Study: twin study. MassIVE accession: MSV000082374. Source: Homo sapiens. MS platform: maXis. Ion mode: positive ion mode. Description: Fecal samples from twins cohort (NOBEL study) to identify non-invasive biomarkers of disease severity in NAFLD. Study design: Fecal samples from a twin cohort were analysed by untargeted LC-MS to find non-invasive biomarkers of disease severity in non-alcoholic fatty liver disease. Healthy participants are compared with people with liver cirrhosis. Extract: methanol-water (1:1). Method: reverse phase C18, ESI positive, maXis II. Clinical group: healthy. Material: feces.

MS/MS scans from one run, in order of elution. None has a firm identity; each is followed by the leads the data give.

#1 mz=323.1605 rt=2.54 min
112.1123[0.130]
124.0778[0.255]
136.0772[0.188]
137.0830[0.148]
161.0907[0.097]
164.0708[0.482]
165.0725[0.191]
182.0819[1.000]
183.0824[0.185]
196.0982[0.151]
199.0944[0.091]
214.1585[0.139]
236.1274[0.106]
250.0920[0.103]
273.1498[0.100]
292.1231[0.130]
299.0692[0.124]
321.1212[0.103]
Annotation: Best ion formula, uncertain: C16H23N2O5+.

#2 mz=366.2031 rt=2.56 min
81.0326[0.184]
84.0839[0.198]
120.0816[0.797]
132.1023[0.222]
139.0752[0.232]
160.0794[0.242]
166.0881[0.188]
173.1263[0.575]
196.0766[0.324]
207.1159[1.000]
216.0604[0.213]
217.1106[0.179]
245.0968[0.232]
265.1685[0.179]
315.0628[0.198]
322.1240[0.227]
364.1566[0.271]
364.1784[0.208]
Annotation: Best ion formula, uncertain: C18H28N3O5+. A better scan would help confirm this.

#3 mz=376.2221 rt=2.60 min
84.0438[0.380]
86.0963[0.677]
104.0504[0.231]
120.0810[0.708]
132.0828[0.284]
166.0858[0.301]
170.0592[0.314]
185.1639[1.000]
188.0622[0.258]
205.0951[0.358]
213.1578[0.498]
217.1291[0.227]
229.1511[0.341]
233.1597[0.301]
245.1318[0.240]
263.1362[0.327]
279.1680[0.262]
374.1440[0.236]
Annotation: Best ion formula, uncertain: C20H30N3O4+. A better scan would help confirm this.

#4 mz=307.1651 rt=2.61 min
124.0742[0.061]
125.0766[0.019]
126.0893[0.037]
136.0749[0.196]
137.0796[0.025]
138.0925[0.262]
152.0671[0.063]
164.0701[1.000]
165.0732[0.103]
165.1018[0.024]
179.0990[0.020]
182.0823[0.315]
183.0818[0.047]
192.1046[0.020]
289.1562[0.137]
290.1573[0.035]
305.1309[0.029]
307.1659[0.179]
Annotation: Ion C16H23N2O4+, likely [M+H]+ of C16H22N2O4; structure open. A better scan would help confirm this.

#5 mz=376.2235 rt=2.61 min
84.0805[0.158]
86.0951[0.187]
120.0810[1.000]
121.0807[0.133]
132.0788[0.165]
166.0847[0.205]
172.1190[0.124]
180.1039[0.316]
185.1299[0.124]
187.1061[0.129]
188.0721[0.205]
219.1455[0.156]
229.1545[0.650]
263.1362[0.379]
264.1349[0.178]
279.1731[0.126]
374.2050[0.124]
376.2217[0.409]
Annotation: Best ion formula, uncertain: C20H30N3O4+.

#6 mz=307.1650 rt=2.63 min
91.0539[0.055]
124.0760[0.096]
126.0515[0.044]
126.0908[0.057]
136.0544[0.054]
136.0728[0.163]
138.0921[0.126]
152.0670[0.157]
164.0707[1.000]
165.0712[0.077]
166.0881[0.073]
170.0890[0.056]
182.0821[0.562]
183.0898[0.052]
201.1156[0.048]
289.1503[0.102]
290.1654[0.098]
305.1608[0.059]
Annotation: Ion C16H23N2O4+, likely [M+H]+ of C16H22N2O4; structure open. A better scan would help confirm this.

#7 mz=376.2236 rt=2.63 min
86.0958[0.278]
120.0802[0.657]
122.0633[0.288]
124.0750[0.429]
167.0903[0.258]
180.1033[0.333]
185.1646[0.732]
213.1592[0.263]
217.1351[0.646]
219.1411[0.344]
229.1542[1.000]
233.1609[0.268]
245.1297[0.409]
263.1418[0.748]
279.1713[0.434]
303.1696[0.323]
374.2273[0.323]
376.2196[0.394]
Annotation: Best ion formula, uncertain: C20H30N3O4+. A better scan would help confirm this.
Ranked candidates for C20H29N3O4 [M+H]+: Phe-Pro-Ile, CCC(C)C(NC(=O)C1CCCN1C(=O)C(N)Cc1ccccc1)C(=O)O, p=0.14; CC(C)C(NC(=O)C1CCN(C(=O)C(N)Cc2ccccc2)CC1)C(=O)O, p=0.09; none of these, p=0.77

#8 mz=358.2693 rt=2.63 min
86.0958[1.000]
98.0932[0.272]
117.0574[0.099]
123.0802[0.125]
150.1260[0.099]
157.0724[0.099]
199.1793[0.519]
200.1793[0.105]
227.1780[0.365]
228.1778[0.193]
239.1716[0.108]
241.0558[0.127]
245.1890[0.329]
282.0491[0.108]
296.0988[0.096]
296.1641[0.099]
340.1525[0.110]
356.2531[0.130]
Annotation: Best ion formula, uncertain: C18H36N3O4+.

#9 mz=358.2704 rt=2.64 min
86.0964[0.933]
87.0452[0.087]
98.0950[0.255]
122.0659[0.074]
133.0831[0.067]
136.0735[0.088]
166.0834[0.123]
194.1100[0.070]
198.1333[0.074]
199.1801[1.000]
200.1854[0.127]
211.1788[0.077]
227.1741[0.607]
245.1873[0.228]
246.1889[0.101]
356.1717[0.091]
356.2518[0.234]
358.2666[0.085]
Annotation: Best ion formula, uncertain: C18H36N3O4+.
Ranked candidates for C18H35N3O4 [M+H]+: Leu-leu-leu, CC(C)CC(N)C(=O)NC(CC(C)C)C(=O)NC(CC(C)C)C(=O)O, p=0.20; Ile-Ile-Ile, CCC(C)C(N)C(=O)NC(C(=O)NC(C(=O)O)C(C)CC)C(C)CC, p=0.06; Leu-Ile-Ile, CCC(C)C(NC(=O)C(NC(=O)C(N)CC(C)C)C(C)CC)C(=O)O, p=0.04; Leu-Leu-Ile, CCC(C)C(NC(=O)C(CC(C)C)NC(=O)C(N)CC(C)C)C(=O)O, p=0.04; Leucyl-leucyl-norleucine, CCCCC(NC(=O)C(CC(C)C)NC(=O)C(N)CC(C)C)C(=O)O, p=0.04; none of these, p=0.62

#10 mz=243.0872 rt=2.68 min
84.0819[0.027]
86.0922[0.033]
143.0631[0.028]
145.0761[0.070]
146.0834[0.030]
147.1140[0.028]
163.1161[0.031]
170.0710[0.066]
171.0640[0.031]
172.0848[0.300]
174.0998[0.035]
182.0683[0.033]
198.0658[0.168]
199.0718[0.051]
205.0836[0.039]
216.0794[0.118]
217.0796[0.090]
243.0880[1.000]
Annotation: Precursor loses CH3NO to 198.0658. The ion is C12H11N4O2+. A better scan would help confirm this.

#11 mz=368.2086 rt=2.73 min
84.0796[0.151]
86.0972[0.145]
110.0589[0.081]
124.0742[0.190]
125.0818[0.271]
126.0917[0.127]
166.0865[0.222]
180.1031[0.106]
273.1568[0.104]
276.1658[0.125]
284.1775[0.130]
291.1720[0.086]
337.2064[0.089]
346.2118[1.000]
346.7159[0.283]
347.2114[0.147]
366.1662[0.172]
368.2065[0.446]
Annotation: Fragments with one fitting formula: 166.0865 C9H12NO2+, 126.0917 C7H12NO+, 125.0818 C5H9N4+.

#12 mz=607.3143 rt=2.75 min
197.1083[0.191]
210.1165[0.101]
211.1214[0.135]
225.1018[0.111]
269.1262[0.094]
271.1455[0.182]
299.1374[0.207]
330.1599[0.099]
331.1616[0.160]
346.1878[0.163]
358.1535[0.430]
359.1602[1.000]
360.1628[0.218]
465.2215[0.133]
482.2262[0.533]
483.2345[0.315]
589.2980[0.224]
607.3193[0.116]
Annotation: Best ion formula, uncertain: C33H43N4O7+.

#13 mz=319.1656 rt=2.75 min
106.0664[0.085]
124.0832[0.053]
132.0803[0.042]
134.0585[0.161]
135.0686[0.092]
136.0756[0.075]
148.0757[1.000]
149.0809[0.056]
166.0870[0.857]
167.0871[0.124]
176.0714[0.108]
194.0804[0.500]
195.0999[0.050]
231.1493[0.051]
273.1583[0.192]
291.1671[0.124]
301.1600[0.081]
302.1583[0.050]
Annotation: Ion C17H23N2O4+, likely [M+H]+ of C17H22N2O4; structure open.

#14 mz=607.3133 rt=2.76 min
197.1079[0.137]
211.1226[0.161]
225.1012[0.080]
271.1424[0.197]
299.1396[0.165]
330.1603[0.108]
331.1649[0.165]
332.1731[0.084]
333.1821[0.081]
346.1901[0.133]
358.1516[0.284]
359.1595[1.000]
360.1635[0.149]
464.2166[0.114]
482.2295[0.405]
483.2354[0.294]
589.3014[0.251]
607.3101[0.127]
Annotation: Precursor loses H2O to 589.3014. Best ion formula, uncertain: C33H43N4O7+.

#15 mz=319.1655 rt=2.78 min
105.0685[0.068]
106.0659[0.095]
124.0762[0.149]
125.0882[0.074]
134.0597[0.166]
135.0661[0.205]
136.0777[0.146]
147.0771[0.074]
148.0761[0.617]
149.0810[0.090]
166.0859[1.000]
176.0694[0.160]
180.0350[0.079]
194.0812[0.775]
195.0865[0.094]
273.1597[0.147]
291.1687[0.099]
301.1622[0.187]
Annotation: Precursor loses CH2O2 to 273.1597. Ion C17H23N2O4+, likely [M+H]+ of C17H22N2O4; structure open.

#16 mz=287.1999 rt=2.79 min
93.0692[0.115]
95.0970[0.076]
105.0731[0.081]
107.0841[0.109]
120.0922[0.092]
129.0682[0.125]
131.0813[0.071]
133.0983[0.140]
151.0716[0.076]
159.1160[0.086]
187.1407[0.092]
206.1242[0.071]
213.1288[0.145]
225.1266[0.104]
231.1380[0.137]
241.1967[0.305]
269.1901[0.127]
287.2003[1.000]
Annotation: Precursor loses H2O to 269.1901, C4H8 to 231.1380. Best ion formula, uncertain: C19H27O2+.

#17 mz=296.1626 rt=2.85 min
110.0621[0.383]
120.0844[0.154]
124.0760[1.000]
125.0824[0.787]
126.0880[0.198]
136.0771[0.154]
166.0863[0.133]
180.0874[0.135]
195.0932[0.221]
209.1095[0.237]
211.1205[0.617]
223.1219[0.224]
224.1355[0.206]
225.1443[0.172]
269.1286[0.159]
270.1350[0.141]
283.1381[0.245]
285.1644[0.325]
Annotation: Fragments with one fitting formula: 125.0824 C5H9N4+, 124.0760 C7H10NO+.

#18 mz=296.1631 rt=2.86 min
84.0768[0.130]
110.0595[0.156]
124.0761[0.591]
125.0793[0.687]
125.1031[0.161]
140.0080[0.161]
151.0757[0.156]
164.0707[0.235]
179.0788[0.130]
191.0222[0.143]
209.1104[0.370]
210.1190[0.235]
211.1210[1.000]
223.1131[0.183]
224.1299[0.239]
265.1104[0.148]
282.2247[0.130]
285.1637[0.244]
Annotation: Fragments with one fitting formula: 151.0757 C9H11O2+, 124.0761 C7H10NO+.

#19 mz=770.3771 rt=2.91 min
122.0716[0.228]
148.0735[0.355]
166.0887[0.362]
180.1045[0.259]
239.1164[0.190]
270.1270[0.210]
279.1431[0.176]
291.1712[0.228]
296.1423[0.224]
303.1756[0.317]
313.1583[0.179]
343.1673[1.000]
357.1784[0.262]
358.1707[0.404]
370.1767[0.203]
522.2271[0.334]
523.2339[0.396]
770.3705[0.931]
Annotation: Fragments with one fitting formula: 122.0716 C6H8N3+.

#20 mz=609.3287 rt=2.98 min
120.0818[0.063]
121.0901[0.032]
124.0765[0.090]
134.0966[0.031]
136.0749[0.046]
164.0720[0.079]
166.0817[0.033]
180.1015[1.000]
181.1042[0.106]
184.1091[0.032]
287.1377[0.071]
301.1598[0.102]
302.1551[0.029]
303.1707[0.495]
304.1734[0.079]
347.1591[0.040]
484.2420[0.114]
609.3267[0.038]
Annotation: Ion C33H45N4O7+, likely [M+H]+ of C33H44N4O7; structure open. Class: Tetrapyrroles and derivatives.
Ranked candidates for C33H44N4O7 [M+H]+: CCC1=C(C)C(Cc2[nH]c(Cc3[nH]c(CC4NC(=O)C(C)=C4CCO)c(C)c3CCC(=O)O)c(CCC(=O)O)c2C)NC1=O, p=0.30; CC=C1C(=O)NC(Cc2[nH]c(Cc3[nH]c(=CC4NC(=O)C(C)C4CC)c(=CO)c3CCC(=O)O)c(CCC(=O)O)c2C)C1C, p=0.04; CCC1C(=O)NC(Cc2[nH]c(Cc3[nH]c(C=C4NC(=O)C(C)C4CC)c(C)c3CCC(=O)O)c(CCC(=O)O)c2C)C1=CO, p=0.04; none of these, p=0.62

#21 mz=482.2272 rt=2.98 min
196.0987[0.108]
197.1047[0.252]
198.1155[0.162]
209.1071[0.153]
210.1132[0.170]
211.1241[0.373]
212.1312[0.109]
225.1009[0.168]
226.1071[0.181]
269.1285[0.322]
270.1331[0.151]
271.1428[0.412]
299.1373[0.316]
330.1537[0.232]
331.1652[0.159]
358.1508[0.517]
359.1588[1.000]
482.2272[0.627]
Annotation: Best ion formula, uncertain: C26H32N3O6+. A better scan would help confirm this.

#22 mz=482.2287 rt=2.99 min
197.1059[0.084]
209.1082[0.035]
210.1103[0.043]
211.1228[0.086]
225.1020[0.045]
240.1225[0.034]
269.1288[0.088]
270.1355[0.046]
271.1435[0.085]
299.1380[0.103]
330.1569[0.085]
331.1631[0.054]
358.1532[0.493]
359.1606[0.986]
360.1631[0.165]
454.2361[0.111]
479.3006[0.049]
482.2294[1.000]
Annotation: Ion C26H32N3O6+, likely [M+H]+ of C26H31N3O6; structure open. A better scan would help confirm this.

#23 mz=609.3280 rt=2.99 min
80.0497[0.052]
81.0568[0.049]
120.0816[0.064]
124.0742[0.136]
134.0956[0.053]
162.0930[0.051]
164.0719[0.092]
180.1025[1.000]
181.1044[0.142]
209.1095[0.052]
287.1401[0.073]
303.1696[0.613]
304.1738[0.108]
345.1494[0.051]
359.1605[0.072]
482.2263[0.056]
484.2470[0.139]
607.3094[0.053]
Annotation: Ion C33H45N4O7+, likely [M+H]+ of C33H44N4O7; structure open. Class: Tetrapyrroles and derivatives.
Ranked candidates for C33H44N4O7 [M+H]+: CCC1=C(C)C(Cc2[nH]c(Cc3[nH]c(CC4NC(=O)C(C)=C4CCO)c(C)c3CCC(=O)O)c(CCC(=O)O)c2C)NC1=O, p=0.30; CC=C1C(=O)NC(Cc2[nH]c(Cc3[nH]c(=CC4NC(=O)C(C)C4CC)c(=CO)c3CCC(=O)O)c(CCC(=O)O)c2C)C1C, p=0.04; CCC1C(=O)NC(Cc2[nH]c(Cc3[nH]c(C=C4NC(=O)C(C)C4CC)c(C)c3CCC(=O)O)c(CCC(=O)O)c2C)C1=CO, p=0.04; none of these, p=0.62

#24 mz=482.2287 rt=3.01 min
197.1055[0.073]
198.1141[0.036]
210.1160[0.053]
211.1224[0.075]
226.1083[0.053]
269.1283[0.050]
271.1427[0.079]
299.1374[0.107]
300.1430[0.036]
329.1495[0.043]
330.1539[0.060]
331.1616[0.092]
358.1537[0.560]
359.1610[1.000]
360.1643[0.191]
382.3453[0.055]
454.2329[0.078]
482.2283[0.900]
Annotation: Ion C26H32N3O6+, likely [M+H]+ of C26H31N3O6; structure open. A better scan would help confirm this.

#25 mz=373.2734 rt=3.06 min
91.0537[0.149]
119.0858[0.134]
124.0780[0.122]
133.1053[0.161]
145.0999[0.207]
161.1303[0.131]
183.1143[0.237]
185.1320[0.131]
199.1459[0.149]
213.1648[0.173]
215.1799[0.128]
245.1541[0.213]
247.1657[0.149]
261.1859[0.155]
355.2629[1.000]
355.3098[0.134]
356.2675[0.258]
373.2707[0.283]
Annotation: Precursor loses H2O to 355.2629. The ion is C24H37O3+.
